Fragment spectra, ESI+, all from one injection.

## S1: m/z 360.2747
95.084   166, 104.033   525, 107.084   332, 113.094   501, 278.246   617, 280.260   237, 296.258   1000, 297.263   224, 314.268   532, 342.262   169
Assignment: Ion formula probably C19H38NO5+. This ion alone may not settle the call. (p = 0.66). tR 7.8 min.
Annotated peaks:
- 95.084 C7H11+
- 104.033 C3H6NO3+
- 107.084 C8H11+
- 113.094 C7H13O+
- 278.246 C18H32NO+ (loss of CH6O4)
- 280.260 C18H34NO+ (loss of CH4O4)
- 296.258 C18H34NO2+ (loss of CH2O2 + H2O)
- 314.268 C18H36NO3+ (loss of CH2O2)
- 342.262 C19H36NO4+ (loss of H2O)

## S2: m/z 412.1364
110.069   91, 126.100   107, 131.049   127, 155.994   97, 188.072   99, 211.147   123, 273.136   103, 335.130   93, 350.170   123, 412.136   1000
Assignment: Likely formula C20H23NO7 ([M+Na]+, ion C20H23NNaO7+). A better scan would help confirm this. (p = 0.85). tR 7.5 min.
Annotated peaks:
- 131.049 C9H7O+
- 211.147 C16H19+
- 412.136 precursor
Possible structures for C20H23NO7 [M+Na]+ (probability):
- AI-77-F, CC(C)CC(NC(=O)C(O)C1C=CC(=O)O1)C1Cc2cccc(O)c2C(=O)O1, p=48%
- other, p=52%

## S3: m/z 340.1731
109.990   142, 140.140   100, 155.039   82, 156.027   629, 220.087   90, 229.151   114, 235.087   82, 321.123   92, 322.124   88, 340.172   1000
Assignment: Ion formula probably C15H27NNaO6+. This ion alone may not settle the call. tR 7.4 min.

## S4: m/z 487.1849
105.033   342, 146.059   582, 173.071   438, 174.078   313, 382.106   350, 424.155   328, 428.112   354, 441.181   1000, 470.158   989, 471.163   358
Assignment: Likely formula C28H26N2O6 ([M+H]+, ion C28H27N2O6+). (p = 0.75). tR 7.5 min.
Annotated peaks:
- 105.033 C7H5O+
- 146.059 C9H8NO+
- 173.071 C10H9N2O+
- 382.106 C24H16NO4+
- 424.155 C27H22NO4+ (loss of CH5NO2)
- 428.112 C25H18NO6+ (loss of C3H9N)
- 441.181 C27H25N2O4+ (loss of CH2O2)
- 470.158 C28H24NO6+ (loss of NH3)

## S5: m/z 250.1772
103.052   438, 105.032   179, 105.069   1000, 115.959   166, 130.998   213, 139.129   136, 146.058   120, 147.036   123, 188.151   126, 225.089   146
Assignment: Ion formula probably C15H24NO2+. Much of the strong signal is not assigned to this ion. tR 7.7 min.

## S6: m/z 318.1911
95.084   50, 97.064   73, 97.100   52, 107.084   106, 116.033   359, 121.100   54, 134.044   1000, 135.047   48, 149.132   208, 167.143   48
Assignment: Likely formula C15H27NO6 ([M+H]+, ion C15H28NO6+). Likely class: Carboxylic acids and derivatives. (p = 0.89). tR 7.4 min.
Annotated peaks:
- 95.084 C7H11+
- 97.064 C6H9O+
- 97.100 C7H13+
- 107.084 C8H11+
- 116.033 C4H6NO3+
- 121.100 C9H13+
- 134.044 C4H8NO4+
- 149.132 C11H17+
- 167.143 C11H19O+
Possible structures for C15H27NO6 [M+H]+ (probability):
- 3-hydroxyundecanoyl aspartic acid, CCCCCCCCC(O)CC(=O)NC(CC(=O)O)C(=O)O (in silico), p=19%
- other, p=81%

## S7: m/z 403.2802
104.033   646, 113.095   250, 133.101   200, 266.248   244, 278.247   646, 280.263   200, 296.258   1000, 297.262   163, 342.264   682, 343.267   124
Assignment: Fragments with one fitting formula: 104.033 C3H6NO3+. Ranked ion formulas (unconfirmed): C20H39N2O6+ (score 0.09, explains 100%). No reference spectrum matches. tR 7.7 min.

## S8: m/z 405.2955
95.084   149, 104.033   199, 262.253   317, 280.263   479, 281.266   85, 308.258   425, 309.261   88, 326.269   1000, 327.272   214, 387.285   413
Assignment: Likely formula C20H40N2O6 ([M+H]+, ion C20H41N2O6+). (p = 0.77). tR 7.6 min.
Annotated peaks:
- 95.084 C7H11+
- 104.033 C3H6NO3+
- 262.253 C18H32N+
- 280.263 C18H34NO+
- 308.258 C19H34NO2+ (loss of CH7NO4)
- 326.269 C19H36NO3+ (loss of CH5NO3)
- 387.285 C20H39N2O5+ (loss of H2O)

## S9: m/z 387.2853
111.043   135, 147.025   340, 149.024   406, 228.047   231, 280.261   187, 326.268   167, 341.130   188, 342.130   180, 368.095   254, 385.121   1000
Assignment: Ion formula probably C20H39N2O5+. This ion alone may not settle the call. Much of the strong signal is not assigned to this ion. tR 7.6 min.

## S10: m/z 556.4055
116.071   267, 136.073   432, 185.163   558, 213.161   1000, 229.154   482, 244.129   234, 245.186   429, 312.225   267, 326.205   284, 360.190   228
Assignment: Fragments with one fitting formula: 116.071 C5H10NO2+. Ranked ion formulas (unconfirmed): C33H54N3O4+ (score 0.11, explains 80%). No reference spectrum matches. tR 7.5 min.

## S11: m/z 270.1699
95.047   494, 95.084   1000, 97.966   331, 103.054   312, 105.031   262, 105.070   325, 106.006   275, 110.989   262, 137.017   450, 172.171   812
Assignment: No formula scored well. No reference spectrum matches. tR 7.6 min.

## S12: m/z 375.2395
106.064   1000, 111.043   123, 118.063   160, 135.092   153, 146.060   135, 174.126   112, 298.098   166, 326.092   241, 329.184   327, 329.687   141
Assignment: No formula scored well. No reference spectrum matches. tR 8.0 min.

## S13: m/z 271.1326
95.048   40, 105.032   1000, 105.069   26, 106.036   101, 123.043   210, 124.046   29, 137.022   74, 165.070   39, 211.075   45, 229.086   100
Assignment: Ion formula probably C17H19O3+. (p = 0.51). tR 7.7 min.
Annotated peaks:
- 105.032 C7H5O+
- 123.043 C7H7O2+
- 137.022 C7H5O3+
- 211.075 C14H11O2+ (loss of C3H8O)
- 229.086 C14H13O3+ (loss of C3H6)

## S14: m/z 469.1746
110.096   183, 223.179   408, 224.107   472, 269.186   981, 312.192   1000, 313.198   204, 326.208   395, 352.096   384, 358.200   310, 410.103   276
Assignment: Ion formula probably C28H25N2O5+. This ion alone may not settle the call. Much of the strong signal is not assigned to this ion. tR 7.5 min.

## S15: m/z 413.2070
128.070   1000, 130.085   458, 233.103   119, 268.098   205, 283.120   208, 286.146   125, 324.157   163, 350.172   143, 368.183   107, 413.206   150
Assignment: Mass differences fit CH3NO to 368.183. Ranked ion formulas (unconfirmed): C23H29N2O5+ (score 0.37, explains 86%); C20H33N2O5S+ (score 0.34, explains 92%). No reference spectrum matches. tR 7.7 min.

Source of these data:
Organism: Photorhabdus or Xenorhabdus
Mass spectrometer: impact
Preparation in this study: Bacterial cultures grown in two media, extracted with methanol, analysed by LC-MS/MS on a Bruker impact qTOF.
Sample metadata: method: Bruker impact qTOF LC-MS/MS; extract: methanol; material: bacterial culture extract
Study: PhotoXeno Thai screen
